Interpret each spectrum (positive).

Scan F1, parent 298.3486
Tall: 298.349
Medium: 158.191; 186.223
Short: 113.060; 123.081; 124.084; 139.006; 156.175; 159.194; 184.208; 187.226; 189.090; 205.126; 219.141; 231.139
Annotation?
The ion is C20H44N+. This scan alone may not settle the call. It comes off at 7.4 min.
Fragment ions: 298.349 C20H44N+ precursor | 186.223 C12H28N+ (loss of C8H16) | 184.208 C12H26N+ (loss of C8H18) | 158.191 C10H24N+ (loss of C10H20) | 156.175 C10H22N+ (loss of C10H22)

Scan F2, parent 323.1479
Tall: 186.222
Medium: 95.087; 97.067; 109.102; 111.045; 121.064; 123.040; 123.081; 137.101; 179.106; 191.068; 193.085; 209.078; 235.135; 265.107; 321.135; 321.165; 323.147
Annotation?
Fragments with one fitting formula: 97.067 C6H9O+, 95.087 C7H11+. No confident formula. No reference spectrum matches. It comes off at 8.1 min.

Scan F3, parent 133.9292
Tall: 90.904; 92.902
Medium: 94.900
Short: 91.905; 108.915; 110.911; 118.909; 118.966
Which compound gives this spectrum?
Reads as inorganic or metal-containing ion. It comes off at 13.2 min.

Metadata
Species: Homo sapiens
Acquired on: maXis
Method: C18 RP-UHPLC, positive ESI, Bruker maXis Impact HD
Material: feces (swab extract)
Extract: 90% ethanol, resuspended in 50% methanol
Title: feeding study
